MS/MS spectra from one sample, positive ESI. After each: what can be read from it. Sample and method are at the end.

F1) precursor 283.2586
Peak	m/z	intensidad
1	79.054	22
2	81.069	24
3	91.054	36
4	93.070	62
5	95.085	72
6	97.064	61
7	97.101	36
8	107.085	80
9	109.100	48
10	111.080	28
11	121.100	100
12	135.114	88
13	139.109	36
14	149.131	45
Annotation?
C18H35O2+; most likely C18H34O2 as [M+H]+. No structure assigned. Likely class: Fatty Acyls. Retention time: 8.4 min.
Peak formulas, by exact mass: 79.054 = C6H7+ | 81.069 = C6H9+ | 91.054 = C7H7+ | 93.070 = C7H9+ | 95.085 = C7H11+ | 97.064 = C6H9O+ | 97.101 = C7H13+ | 107.085 = C8H11+ | 109.100 = C8H13+ | 111.080 = C7H11O+ | 121.100 = C9H13+ | 149.131 = C11H17+

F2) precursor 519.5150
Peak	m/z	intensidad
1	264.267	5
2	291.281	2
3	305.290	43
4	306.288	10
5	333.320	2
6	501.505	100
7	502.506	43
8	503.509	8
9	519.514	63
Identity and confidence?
Likely inorganic or metal-containing ion. Retention time: 8.9 min.

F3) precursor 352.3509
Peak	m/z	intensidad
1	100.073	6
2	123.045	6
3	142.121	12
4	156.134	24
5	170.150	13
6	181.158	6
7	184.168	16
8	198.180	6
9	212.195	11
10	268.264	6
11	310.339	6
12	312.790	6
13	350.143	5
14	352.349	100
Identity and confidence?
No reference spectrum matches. No formula scored well. Losses from the precursor: C2H2O to 310.339. Retention time: 8.9 min.

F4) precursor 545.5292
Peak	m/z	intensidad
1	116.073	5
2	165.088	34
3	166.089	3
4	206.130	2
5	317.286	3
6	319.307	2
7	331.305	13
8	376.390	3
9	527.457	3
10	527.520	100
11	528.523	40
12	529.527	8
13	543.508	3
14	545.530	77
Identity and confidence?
Likely inorganic or metal-containing ion. Retention time: 8.9 min.

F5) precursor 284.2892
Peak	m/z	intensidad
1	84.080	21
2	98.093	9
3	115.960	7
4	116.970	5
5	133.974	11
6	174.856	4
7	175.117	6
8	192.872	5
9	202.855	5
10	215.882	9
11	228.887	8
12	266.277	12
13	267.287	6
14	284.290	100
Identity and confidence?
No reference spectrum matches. No formula scored well. Losses from the precursor: H2O to 266.277. Low-mass fragments fit 84.080 C5H10N+. Often a marker: 84.080 (lysine or pipecolate immonium); isomers are possible. Retention time: 9.1 min.

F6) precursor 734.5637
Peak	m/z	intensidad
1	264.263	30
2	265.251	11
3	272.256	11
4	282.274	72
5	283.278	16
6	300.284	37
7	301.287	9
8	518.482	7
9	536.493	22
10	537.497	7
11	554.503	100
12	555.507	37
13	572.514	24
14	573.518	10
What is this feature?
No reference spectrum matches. No formula scored well. Losses from the precursor: C6H10O5 to 572.514, C6H12O6 to 554.503. Retention time: 9.2 min.

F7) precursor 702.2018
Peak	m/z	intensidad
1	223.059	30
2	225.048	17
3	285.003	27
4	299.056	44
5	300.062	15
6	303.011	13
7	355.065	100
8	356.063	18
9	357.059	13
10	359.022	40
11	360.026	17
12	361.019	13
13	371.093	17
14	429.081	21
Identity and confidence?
Likely siloxane background ion. A better scan would help confirm this. Retention time: 9.3 min.

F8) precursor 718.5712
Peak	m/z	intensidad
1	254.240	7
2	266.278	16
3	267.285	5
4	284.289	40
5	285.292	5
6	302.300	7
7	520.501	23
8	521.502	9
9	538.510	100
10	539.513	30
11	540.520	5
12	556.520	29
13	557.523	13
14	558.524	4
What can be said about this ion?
Composition C40H80NO9+; not identified further. A better scan would help confirm this. Retention time: 9.4 min.

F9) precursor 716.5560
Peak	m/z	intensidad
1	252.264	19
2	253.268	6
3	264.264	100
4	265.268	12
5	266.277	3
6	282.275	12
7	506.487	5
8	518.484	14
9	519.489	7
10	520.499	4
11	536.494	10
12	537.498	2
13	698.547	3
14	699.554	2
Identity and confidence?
Best ion formula, uncertain: C40H78NO9+. A better scan would help confirm this. Some main peaks are unassigned, so the spectrum may be mixed. Retention time: 9.5 min.

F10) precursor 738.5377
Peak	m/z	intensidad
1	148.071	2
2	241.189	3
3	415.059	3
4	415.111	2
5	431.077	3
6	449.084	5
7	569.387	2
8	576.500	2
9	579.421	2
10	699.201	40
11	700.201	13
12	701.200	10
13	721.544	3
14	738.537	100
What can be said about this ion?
Best ion formula, uncertain: C42H77NO7P+. A better scan would help confirm this. Retention time: 9.5 min.

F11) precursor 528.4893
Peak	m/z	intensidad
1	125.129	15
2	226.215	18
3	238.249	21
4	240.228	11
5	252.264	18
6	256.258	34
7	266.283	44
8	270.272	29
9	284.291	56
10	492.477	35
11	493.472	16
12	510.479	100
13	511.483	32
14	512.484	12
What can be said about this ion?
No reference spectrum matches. No formula scored well. Losses from the precursor: H2O to 510.479. Retention time: 9.6 min.

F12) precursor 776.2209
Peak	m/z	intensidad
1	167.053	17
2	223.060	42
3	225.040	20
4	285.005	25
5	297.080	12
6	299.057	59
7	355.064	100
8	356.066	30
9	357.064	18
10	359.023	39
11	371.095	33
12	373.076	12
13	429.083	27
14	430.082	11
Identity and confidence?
Likely siloxane background ion. Retention time: 9.7 min.

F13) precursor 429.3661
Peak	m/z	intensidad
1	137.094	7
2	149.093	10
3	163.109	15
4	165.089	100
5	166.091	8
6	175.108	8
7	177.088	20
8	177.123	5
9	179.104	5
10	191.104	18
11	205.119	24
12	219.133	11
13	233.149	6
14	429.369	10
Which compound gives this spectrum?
Best ion formula, uncertain: C29H49O2+. A better scan would help confirm this. Some main peaks are unassigned, so the spectrum may be mixed. Retention time: 9.7 min.

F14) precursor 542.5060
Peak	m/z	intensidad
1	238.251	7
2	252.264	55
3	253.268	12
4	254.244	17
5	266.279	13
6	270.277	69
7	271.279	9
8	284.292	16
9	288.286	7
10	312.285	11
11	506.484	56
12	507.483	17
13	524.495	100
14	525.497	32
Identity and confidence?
Best ion formula, uncertain: C33H68NO4+. A better scan would help confirm this. Retention time: 9.7 min.

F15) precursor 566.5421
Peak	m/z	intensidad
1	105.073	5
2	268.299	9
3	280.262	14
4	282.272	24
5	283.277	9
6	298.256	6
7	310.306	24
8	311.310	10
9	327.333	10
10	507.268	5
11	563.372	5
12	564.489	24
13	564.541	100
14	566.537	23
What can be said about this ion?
Best ion formula, uncertain: C36H72NO3+. A better scan would help confirm this. Retention time: 9.8 min.

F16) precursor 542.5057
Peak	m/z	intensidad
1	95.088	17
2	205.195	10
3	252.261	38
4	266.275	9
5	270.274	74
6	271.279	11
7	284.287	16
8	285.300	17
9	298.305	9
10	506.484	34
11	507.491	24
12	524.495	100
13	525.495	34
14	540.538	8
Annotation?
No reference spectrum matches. No formula scored well. Losses from the precursor: H2O to 524.495, 2 H2O to 506.484. Retention time: 9.8 min.

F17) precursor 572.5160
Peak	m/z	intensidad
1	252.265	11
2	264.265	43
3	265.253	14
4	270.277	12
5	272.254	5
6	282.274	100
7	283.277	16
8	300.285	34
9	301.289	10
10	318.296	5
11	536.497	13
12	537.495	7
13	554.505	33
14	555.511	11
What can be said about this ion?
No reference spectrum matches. No formula scored well. Losses from the precursor: H2O to 554.505, 2 H2O to 536.497. Retention time: 9.8 min.

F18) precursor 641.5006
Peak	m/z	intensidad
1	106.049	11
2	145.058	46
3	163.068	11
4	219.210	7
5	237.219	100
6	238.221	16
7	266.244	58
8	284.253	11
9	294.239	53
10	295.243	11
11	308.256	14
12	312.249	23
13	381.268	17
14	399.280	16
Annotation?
C36H69N2O7+; most likely C36H68N2O7 as [M+H]+. No structure assigned. Likely class: Carboxylic acids and derivatives. Retention time: 9.8 min.
Peak formulas, by exact mass: 106.049 = C3H8NO3+ | 219.210 = C16H27+ | 237.219 = C16H29O+ | 294.239 = C18H32NO2+ | 308.256 = C19H34NO2+ | 381.268 = C22H37O5+
Structure candidates for C36H68N2O7 [M+H]+, most likely first: 9% CC(C)CCCCCCCCCCCC(=O)OC(CCCCCCCCCCC(C)C)CC(=O)NCC(=O)NC(CO)C(=O)O | 9% Topostin D (D640), CCCCCCCCCCCCCC(CC(=O)NCC(=O)NC(CO)C(=O)O)OC(=O)CCCCCCCCCCCC(C)C | 5% NAGlySer 15:0/16:0, CCCCCCCCCCCCCCC(=O)OC(CCCCCCCC)CCCCCCC(=O)NCC(=O)NC(CO)C(=O)O | 77% not listed

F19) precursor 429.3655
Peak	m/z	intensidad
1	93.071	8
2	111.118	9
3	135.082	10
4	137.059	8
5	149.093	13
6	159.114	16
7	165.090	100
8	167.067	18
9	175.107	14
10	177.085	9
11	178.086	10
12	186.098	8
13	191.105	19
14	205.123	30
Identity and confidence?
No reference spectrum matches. Candidate ion formulas, none certain: C24H49N2O4+, score 0.28. Low-mass fragments fit 111.118 C8H15+, 93.071 C7H9+. Retention time: 9.9 min.

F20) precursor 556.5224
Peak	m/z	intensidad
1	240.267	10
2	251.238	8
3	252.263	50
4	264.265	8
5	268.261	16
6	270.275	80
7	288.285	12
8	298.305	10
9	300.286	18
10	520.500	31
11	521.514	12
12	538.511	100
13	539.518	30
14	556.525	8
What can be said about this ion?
Composition C34H70NO4+; not identified further. A better scan would help confirm this. Some main peaks are unassigned, so the spectrum may be mixed. Retention time: 9.9 min.

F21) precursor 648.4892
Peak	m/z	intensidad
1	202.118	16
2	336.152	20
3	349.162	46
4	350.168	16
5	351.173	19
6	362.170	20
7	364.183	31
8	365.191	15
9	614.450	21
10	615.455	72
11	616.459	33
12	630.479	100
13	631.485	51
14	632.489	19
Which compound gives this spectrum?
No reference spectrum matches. Candidate ion formulas, none certain: C37H66N3O6+, score 0.37. Losses from the precursor: H2O to 630.479. Retention time: 9.9 min.

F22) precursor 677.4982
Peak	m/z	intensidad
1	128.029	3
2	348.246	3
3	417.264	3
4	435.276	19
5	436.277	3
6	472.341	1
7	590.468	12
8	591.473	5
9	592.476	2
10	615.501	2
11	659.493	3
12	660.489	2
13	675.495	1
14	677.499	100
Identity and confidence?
C37H70N2NaO7+; most likely C37H70N2O7 as [M+Na]+. No structure assigned. A better scan would help confirm this. Retention time: 10.0 min.
Peak formulas, by exact mass: 435.276 = C23H40NaO6+ | 472.341 = C27H47NNaO4+ | 590.468 = C34H65NNaO5+ (loss of C3H5NO2) | 659.493 = C37H68N2NaO6+ (loss of H2O)
Structure candidates for C37H70N2O7 [M+Na]+, most likely first: 35% CC(C)CCCCCCCCCCCC(=O)OC(CCCCCCCCCCCC(C)C)CC(=O)NCC(=O)NC(CO)C(=O)O | 5% NAGlySer 15:0/17:0, CCCCCCCCCCCCCCC(=O)OC(CCCCCCCC)CCCCCCCC(=O)NCC(=O)NC(CO)C(=O)O | 3% CCCC(C)CCCCCCCCCC(CC(=O)NCC(=O)NC(CO)C(=O)O)OC(=O)CCCCCCCCCCCC(C)C | 57% not listed

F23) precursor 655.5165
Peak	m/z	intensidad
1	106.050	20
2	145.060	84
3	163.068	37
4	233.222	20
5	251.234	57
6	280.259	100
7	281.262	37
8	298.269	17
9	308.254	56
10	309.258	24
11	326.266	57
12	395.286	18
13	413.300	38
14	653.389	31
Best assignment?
C37H71N2O7+; most likely C37H70N2O7 as [M+H]+. No structure assigned. Likely class: Carboxylic acids and derivatives. Retention time: 10.0 min.
Peak formulas, by exact mass: 106.050 = C3H8NO3+ | 145.060 = C5H9N2O3+ | 233.222 = C12H29N2O2+ | 251.234 = C17H31O+ | 326.266 = C19H36NO3+ | 413.300 = C22H41N2O5+
Structure candidates for C37H70N2O7 [M+H]+, most likely first: 49% CC(C)CCCCCCCCCCCC(=O)OC(CCCCCCCCCCCC(C)C)CC(=O)NCC(=O)NC(CO)C(=O)O | 5% NAGlySer 15:0/17:0, CCCCCCCCCCCCCCC(=O)OC(CCCCCCCC)CCCCCCCC(=O)NCC(=O)NC(CO)C(=O)O | 46% not listed

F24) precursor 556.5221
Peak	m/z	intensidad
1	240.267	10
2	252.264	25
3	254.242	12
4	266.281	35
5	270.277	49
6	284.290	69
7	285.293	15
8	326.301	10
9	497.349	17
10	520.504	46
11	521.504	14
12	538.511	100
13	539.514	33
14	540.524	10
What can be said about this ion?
Best ion formula, uncertain: C34H70NO4+. Some main peaks are unassigned, so the spectrum may be mixed. Retention time: 10.0 min.

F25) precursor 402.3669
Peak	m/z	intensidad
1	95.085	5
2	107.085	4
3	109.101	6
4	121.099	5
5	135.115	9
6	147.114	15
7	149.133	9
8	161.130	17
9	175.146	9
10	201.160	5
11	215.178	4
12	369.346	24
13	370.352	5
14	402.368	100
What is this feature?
Composition C27H48NO+; not identified further. A better scan would help confirm this. Retention time: 10.0 min.

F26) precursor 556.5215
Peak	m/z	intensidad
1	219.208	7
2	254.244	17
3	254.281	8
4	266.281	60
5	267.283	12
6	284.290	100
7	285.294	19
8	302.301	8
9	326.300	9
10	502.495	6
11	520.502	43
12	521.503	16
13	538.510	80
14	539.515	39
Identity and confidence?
Best ion formula, uncertain: C34H70NO4+. A better scan would help confirm this. Some main peaks are unassigned, so the spectrum may be mixed. Retention time: 10.1 min.

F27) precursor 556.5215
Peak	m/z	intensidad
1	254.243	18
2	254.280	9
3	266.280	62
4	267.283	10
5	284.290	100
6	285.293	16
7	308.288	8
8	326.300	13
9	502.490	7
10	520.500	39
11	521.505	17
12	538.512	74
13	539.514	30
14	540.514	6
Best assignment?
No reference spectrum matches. No formula scored well. Losses from the precursor: H2O to 538.512, 2 H2O to 520.500. Retention time: 10.1 min.

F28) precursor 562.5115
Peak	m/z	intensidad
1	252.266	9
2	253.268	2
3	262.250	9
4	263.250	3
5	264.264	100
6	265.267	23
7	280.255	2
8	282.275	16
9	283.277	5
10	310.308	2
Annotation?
Best ion formula, uncertain: C36H68NO3+. Another ion of the same compound would help confirm this. Some main peaks are unassigned, so the spectrum may be mixed. Retention time: 10.1 min.

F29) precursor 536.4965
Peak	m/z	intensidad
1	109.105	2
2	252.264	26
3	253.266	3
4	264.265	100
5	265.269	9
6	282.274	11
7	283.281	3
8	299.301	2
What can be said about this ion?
Best ion formula, uncertain: C34H66NO3+. A better scan would help confirm this. Some main peaks are unassigned, so the spectrum may be mixed. Retention time: 10.2 min.

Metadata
Sample origin: Mus musculus
Mass spectrometer: impact
Material: caecum tissue
Extract: methanol-water (1:1)
Method: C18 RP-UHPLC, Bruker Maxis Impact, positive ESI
Health: healthy
Dataset: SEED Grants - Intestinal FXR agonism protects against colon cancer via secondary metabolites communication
Tags: SEED Grants, Mouse, GNPS, Metabolomics
MassIVE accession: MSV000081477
